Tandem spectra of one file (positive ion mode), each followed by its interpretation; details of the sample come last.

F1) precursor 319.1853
{mass=57.070 | rel=16 | annotation=C4H9+ / mass=83.085 | rel=10 | annotation=C6H11+ / mass=105.070 | rel=10 | annotation=C8H9+ / mass=157.060 | rel=18 / mass=178.058 | rel=10 / mass=235.976 | rel=11 / mass=251.117 | rel=12 / mass=253.020 | rel=22 / mass=255.005 | rel=10 / mass=258.121 | rel=11 / mass=259.167 | rel=100 | annotation=C15H24NaO2+ loss of C2H4O2 / mass=260.170 | rel=21 / mass=263.236 | rel=11 / mass=279.155 | rel=12 | annotation=C14H24NaO4+ loss of C3H4}
Annotation: Ion formula probably C17H28NaO4+. RT 470 s.

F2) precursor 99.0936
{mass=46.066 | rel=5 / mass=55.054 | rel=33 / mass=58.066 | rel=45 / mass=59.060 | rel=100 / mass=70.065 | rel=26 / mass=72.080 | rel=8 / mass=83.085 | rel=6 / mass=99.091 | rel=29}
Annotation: Small ions: 59.060 C2H7N2+, 58.066 C3H8N+, 55.054 C4H7+, 46.066 C2H8N+. RT 821 s.

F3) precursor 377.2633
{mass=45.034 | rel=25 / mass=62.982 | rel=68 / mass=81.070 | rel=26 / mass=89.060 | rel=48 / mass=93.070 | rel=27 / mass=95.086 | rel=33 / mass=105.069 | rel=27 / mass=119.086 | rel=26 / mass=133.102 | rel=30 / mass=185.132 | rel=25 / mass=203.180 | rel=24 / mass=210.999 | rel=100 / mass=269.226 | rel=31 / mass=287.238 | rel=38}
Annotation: Small ions: 133.102 C10H13+, 119.086 C9H11+, 105.069 C8H9+, 95.086 C7H11+, 93.070 C7H9+, 89.060 C4H9O2+, 81.070 C6H9+, 45.034 C2H5O+. Often a marker: 89.060 (polyethylene glycol unit); isomers are possible. RT 571 s.

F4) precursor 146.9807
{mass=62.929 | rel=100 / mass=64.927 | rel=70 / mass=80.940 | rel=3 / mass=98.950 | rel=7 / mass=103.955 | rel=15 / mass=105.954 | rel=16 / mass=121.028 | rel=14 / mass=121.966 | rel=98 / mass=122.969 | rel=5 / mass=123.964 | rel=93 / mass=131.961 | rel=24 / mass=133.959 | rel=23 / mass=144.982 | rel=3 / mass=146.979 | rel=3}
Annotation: Likely inorganic or metal-containing ion. RT 908 s.

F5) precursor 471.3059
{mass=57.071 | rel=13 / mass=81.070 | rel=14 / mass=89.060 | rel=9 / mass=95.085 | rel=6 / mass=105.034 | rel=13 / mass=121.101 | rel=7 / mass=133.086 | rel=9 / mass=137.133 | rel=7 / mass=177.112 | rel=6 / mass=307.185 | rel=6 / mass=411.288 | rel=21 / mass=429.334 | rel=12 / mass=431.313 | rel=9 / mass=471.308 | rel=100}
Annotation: Losses from the precursor: C2H4O2 to 411.288. Small ions: 137.133 C10H17+, 121.101 C9H13+, 95.085 C7H11+, 89.060 C4H9O2+, 81.070 C6H9+, 57.071 C4H9+. Often a marker: 89.060 (polyethylene glycol unit); isomers are possible. RT 636 s.

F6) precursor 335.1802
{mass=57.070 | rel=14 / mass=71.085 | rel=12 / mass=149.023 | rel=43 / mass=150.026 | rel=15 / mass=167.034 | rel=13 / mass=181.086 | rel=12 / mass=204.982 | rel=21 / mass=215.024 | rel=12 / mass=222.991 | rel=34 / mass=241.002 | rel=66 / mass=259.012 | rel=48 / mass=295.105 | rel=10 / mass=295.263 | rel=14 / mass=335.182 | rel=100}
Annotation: Small ions: 71.085 C5H11+, 57.070 C4H9+. RT 447 s.

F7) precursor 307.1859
{mass=57.070 | rel=75 | annotation=C4H9+ / mass=69.070 | rel=21 | annotation=C5H9+ / mass=91.054 | rel=91 | annotation=C7H7+ / mass=137.097 | rel=55 | annotation=C9H13O+ loss of C7H15NaO3 / mass=163.112 | rel=17 | annotation=C11H15O+ loss of C5H13NaO3 / mass=213.239 | rel=20 / mass=220.906 | rel=16 / mass=238.916 | rel=15 / mass=241.002 | rel=24 / mass=247.131 | rel=15 | annotation=C13H20NaO3+ loss of C3H8O / mass=249.066 | rel=16 / mass=265.177 | rel=31 | annotation=C14H26NaO3+ loss of C2H2O / mass=275.159 | rel=14 / mass=305.284 | rel=100}
Annotation: Ion formula probably C16H28NaO4+. RT 486 s.

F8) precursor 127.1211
{mass=55.054 | rel=38 | annotation=C4H7+ loss of C3H8N2 / mass=57.070 | rel=20 | annotation=C4H9+ loss of C3H6N2 / mass=72.081 | rel=100 | annotation=C4H10N+ loss of C3H5N / mass=81.070 | rel=10 | annotation=C6H9+ loss of CH6N2 / mass=86.008 | rel=7 / mass=88.982 | rel=5 / mass=95.012 | rel=20 / mass=97.008 | rel=10 / mass=105.015 | rel=5 / mass=113.964 | rel=5 / mass=114.972 | rel=9 / mass=122.019 | rel=7 / mass=127.124 | rel=20 | annotation=precursor}
Annotation: C7H15N2+; most likely C7H14N2 as [M+H]+. No structure assigned. RT 309 s.

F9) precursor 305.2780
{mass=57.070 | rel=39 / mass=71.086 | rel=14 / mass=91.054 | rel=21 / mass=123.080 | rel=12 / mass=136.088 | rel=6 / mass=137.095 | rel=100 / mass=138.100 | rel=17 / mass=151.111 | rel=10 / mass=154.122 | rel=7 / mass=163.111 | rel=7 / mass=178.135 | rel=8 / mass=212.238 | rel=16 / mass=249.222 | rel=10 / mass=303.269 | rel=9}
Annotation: Candidate ion formulas, none certain: C16H37N2O3+, score 0.39. Small ions: 91.054 C7H7+, 71.086 C5H11+, 57.070 C4H9+. Often a marker: 91.054 (benzyl or tropylium); isomers are possible. RT 892 s.

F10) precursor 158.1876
{mass=46.065 | rel=7 | annotation=C2H8N+ loss of C8H16 / mass=57.070 | rel=18 | annotation=C4H9+ loss of C6H15N / mass=61.011 | rel=4 / mass=63.006 | rel=1 / mass=72.081 | rel=1 / mass=94.931 | rel=5 / mass=97.065 | rel=1 / mass=99.044 | rel=2 / mass=102.128 | rel=38 | annotation=C6H16N+ loss of C4H8 / mass=103.131 | rel=2 / mass=130.158 | rel=1 / mass=158.190 | rel=100 | annotation=precursor}
Annotation: C10H24N+; most likely C10H23N as [M+H]+. No structure assigned. Likely class: Organonitrogen compounds. RT 738 s.
Structure candidates for C10H23N [M+H]+, most likely first: N-butyl-N-ethylbutan-1-amine, CCCCN(CC)CCCC, p=8%; N,N-dipropylbutan-1-amine, CCCCN(CCC)CCC, p=6%; other, p=86%

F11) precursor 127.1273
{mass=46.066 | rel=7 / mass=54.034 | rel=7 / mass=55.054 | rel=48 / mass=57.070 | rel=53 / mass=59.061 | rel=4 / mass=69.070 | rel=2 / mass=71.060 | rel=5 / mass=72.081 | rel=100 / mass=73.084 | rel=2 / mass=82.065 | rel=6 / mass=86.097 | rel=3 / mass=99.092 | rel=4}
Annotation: Unassigned. RT 847 s.

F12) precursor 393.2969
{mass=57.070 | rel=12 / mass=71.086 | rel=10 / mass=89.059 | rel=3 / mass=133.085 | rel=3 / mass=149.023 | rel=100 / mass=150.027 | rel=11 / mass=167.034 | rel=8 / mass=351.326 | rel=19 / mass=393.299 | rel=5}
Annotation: The ion is C22H42NaO4+. RT 645 s.

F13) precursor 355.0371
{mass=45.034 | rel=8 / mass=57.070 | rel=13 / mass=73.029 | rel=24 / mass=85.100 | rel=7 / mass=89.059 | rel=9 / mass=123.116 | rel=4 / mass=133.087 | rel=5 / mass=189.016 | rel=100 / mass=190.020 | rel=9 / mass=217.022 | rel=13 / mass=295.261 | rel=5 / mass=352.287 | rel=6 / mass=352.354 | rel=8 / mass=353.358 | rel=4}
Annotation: Small ions: 133.087 C6H13O3+, 89.059 C4H9O2+, 85.100 C6H13+, 73.029 C3H5O2+, 57.070 C4H9+, 45.034 C2H5O+. RT 769 s.

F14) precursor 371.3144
{mass=55.054 | rel=9 | annotation=C4H7+ / mass=57.070 | rel=41 | annotation=C4H9+ / mass=60.044 | rel=12 / mass=71.086 | rel=42 | annotation=C5H11+ / mass=101.060 | rel=59 | annotation=C5H9O2+ / mass=111.044 | rel=40 | annotation=C6H7O2+ / mass=129.054 | rel=98 | annotation=C6H9O3+ / mass=147.065 | rel=100 | annotation=C6H11O4+ / mass=148.068 | rel=6 / mass=310.281 | rel=6 / mass=331.261 | rel=34 / mass=332.263 | rel=4 / mass=349.270 | rel=7 / mass=369.298 | rel=18}
Annotation: [M+H]+ of C22H42O4, probably Di(2-ethylhexyl) adipate, CCCCC(CC)COC(=O)CCCCC(=O)OCC(CC)CCCC. RT 646 s.
Structure candidates for C22H42O4 [M+H]+, most likely first: Di(2-ethylhexyl) adipate, CCCCC(CC)COC(=O)CCCCC(=O)OCC(CC)CCCC, p=86%; other, p=14%

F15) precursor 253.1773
{mass=62.982 | rel=34 / mass=77.005 | rel=28 / mass=81.070 | rel=37 | annotation=C6H9+ loss of C9H16O3 / mass=84.960 | rel=15 / mass=91.054 | rel=100 | annotation=C7H7+ loss of C8H18O3 / mass=95.016 | rel=59 / mass=105.070 | rel=24 | annotation=C8H9+ loss of C7H16O3 / mass=113.026 | rel=39 / mass=117.070 | rel=65 | annotation=C9H9+ loss of C6H16O3 / mass=125.986 | rel=18 / mass=161.132 | rel=31 | annotation=C12H17+ loss of C3H8O3 / mass=162.006 | rel=14 / mass=229.008 | rel=12 / mass=235.114 | rel=13}
Annotation: C15H25O3+; most likely C15H24O3 as [M+H]+. No structure assigned. RT 406 s.

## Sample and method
Source: Taonia atomaria
Mass spectrometer: LCMS-qTOF
Preparation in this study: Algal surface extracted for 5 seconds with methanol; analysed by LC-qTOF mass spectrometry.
Sample metadata: material: algal surface extract; extract: methanol, 5 s surface rinse
Title: Taonia atomaria COHESION project surface extract
Keywords: Seaweed, Surface, Brown algae, Surface metabolites
